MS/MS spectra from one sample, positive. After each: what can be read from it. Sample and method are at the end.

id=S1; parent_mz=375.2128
(375.2124 : 100) <C20H32NaO5+ (precursor)>
(333.1669 : 65) <C17H26NaO5+>
(334.1705 : 9)
(335.1801 : 9)
(184.0726 : 3)
(331.2222 : 2)
(333.0643 : 2)
Call: Best ion formula, uncertain: C20H32NaO5+. This ion alone may not settle the call. Elutes at 378 s.

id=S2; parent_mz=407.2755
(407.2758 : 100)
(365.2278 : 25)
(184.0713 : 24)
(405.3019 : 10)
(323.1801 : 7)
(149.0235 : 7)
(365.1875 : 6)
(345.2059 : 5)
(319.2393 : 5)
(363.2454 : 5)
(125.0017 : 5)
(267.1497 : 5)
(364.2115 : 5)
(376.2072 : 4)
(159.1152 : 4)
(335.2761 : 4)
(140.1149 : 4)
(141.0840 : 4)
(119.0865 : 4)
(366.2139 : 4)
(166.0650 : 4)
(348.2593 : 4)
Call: Neutral losses: C3H6 to 365.2278. Small ions: 119.0865 C9H11+. Elutes at 426 s.

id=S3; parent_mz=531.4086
(105.0002 : 100) <C3H5O2S+>
(529.3993 : 20)
(529.4385 : 18)
(158.9630 : 12)
(106.0053 : 9)
(345.1848 : 8)
(491.3707 : 7)
(200.9556 : 7)
(106.9966 : 6)
(177.0216 : 6) <C6H9O4S+>
(226.9519 : 6)
(109.1088 : 5)
(446.3611 : 5)
(147.1177 : 5) <C11H15+>
(227.9671 : 5)
(181.0818 : 4)
(97.1063 : 4)
(460.3311 : 4)
(176.0684 : 4)
(529.3062 : 4)
(135.0028 : 4)
(203.1164 : 4)
(251.0962 : 4) <C10H19O5S+>
(192.2387 : 4)
(111.1232 : 4)
(190.9266 : 4)
(177.1192 : 4)
(197.0846 : 4)
Call: Best ion formula, uncertain: C30H59O5S+. Elutes at 533 s.
Possible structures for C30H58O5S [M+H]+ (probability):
- Didodecyl 3,3'-sulphinylbispropionate, CCCCCCCCCCCCOC(=O)CC[S+]([O-])CCC(=O)OCCCCCCCCCCCC 0.40
- none of these 0.60

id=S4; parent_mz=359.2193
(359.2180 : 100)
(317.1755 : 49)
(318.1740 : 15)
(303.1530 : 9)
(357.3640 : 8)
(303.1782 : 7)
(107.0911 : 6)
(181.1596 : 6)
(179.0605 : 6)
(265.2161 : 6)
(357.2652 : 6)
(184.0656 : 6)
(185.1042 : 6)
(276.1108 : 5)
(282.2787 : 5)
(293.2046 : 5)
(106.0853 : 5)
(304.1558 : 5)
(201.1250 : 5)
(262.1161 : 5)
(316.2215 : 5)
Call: Neutral losses: C3H6 to 317.1755. Small ions: 106.0853 C4H12NO2+. Elutes at 415 s.

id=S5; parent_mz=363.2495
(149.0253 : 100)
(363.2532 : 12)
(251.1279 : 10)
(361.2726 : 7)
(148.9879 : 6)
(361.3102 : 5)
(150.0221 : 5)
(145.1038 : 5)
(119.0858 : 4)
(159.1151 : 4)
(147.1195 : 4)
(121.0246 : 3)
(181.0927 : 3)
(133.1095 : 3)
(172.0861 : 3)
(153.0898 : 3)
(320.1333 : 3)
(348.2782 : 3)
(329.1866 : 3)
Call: Ion formula C20H36NaO4+; adduct and structure open. A better scan would help confirm this. Much of the strong signal is not assigned to this ion. Elutes at 471 s.

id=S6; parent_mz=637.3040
(581.2399 : 100) <C29H43O8P2+>
(393.0840 : 57) <C15H23O8P2+>
(337.0229 : 55)
(525.1790 : 47) <C25H35O8P2+>
(582.2448 : 31)
(637.3027 : 17) <C33H51O8P2+ (precursor)>
(147.1191 : 14)
(526.1854 : 13)
(394.0870 : 10)
(469.1133 : 9)
(239.0468 : 8)
(184.0723 : 7)
(338.0269 : 7)
(583.2401 : 5)
(189.1618 : 4)
(295.1090 : 4)
(527.1870 : 3)
(395.0971 : 3)
(470.1205 : 2)
(161.1331 : 2)
(351.1729 : 2)
Call: Best ion formula, uncertain: C33H51O8P2+. Elutes at 452 s.
Possible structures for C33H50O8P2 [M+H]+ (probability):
- CC(C)(C)c1ccc(OP2(=O)OCC3(CO2)COP(=O)(Oc2ccc(C(C)(C)C)cc2C(C)(C)C)OC3)c(C(C)(C)C)c1 0.47
- none of these 0.53

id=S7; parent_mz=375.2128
(375.2123 : 100) <C20H32NaO5+ (precursor)>
(333.1652 : 36) <C17H26NaO5+>
(319.1504 : 13) <C16H24NaO5+>
(334.1701 : 5)
(277.1042 : 5) <C13H18NaO5+>
(373.1980 : 5)
(320.1514 : 2)
(331.1508 : 1)
(276.1318 : 1)
(318.1416 : 1)
(175.0728 : 1)
(290.1491 : 1)
(335.1718 : 1)
Call: Best ion formula, uncertain: C20H32NaO5+. This ion alone may not settle the call. Elutes at 381 s.

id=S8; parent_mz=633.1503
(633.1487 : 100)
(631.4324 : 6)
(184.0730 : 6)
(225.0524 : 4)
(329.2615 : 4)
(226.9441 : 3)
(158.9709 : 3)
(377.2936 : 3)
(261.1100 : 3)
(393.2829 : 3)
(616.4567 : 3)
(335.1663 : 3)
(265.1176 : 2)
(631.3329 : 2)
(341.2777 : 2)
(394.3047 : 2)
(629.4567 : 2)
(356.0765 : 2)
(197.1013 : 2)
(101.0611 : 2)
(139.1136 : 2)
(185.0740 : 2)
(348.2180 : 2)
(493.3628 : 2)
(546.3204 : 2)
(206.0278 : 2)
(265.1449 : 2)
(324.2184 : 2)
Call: Reads as siloxane background ion. A better scan would help confirm this. Elutes at 489 s.

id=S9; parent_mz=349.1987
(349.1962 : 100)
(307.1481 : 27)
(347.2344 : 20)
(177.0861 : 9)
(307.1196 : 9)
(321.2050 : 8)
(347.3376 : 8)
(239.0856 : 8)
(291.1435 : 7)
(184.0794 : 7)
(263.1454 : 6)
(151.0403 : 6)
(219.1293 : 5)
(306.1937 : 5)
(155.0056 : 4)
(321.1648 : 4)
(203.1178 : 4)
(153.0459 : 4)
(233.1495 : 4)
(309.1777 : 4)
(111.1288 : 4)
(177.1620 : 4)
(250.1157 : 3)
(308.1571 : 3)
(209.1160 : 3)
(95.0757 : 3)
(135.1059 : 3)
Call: Neutral losses: CO to 321.2050, HNCO to 306.1937. Elutes at 408 s.

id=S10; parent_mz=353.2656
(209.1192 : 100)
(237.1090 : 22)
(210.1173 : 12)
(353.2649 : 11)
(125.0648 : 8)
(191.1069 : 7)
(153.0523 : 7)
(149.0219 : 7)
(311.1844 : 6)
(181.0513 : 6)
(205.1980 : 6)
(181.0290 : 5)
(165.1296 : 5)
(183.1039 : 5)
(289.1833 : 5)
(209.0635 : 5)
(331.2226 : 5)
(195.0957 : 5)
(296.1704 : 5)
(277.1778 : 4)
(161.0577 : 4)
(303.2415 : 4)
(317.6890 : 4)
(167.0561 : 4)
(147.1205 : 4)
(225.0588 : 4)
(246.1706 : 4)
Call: Best ion formula, uncertain: C19H38NaO4+. This ion alone may not settle the call. Much of the strong signal is not assigned to this ion. Elutes at 425 s.

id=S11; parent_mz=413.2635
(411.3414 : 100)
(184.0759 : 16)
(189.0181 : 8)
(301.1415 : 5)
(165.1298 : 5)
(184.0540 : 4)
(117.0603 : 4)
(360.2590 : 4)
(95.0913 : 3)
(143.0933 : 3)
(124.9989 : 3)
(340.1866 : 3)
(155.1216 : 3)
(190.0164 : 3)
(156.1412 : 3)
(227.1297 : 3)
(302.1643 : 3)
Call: Best ion formula, uncertain: C24H38NaO4+. A better scan would help confirm this. Much of the strong signal is not assigned to this ion. Elutes at 489 s.

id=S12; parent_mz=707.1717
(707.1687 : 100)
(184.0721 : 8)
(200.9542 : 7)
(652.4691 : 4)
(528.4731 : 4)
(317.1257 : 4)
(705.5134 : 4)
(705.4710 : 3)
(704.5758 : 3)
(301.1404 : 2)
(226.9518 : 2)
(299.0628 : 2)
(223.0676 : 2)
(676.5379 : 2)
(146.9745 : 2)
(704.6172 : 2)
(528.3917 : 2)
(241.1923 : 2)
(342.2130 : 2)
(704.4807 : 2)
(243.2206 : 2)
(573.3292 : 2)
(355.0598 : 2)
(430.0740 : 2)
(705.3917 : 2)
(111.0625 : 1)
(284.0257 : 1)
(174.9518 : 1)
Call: Reads as siloxane background ion. A better scan would help confirm this. Elutes at 512 s.

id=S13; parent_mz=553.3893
(313.1801 : 100) <C15H30NaO3S+>
(553.3892 : 24) <C30H58NaO5S+ (precursor)>
(314.1825 : 20)
(263.1964 : 9)
(315.1773 : 5)
(312.1713 : 4)
Call: Ion C30H58NaO5S+, likely [M+Na]+ of C30H58O5S; structure open. Elutes at 530 s.
Possible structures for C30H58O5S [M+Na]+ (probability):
- Didodecyl 3,3'-sulphinylbispropionate, CCCCCCCCCCCCOC(=O)CC[S+]([O-])CCC(=O)OCCCCCCCCCCCC 0.37
- none of these 0.63

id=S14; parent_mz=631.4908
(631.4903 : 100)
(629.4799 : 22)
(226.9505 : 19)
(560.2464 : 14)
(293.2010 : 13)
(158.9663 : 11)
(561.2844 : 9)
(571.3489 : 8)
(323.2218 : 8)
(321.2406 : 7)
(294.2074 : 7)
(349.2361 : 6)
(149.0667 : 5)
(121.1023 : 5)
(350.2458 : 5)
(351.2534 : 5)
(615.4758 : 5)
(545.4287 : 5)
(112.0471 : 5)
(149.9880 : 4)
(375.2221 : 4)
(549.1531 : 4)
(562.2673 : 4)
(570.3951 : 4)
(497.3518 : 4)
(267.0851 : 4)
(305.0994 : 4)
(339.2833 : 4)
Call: Ion formula C37H68NaO6+; adduct and structure open. A better scan would help confirm this. Elutes at 534 s.

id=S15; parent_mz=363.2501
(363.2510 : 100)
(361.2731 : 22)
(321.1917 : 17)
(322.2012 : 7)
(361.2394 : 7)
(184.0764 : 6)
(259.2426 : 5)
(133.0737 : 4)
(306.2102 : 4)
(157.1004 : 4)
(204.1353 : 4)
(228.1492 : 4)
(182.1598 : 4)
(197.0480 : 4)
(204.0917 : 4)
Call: Best ion formula, uncertain: C20H36NaO4+. A better scan would help confirm this. Elutes at 426 s.

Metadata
Source given for the study: animalia
Mass spectrometer: maXis
Preparation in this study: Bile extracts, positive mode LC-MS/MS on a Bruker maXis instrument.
Method: positive mode LC-MS/MS, maXis
Material: bile
Study: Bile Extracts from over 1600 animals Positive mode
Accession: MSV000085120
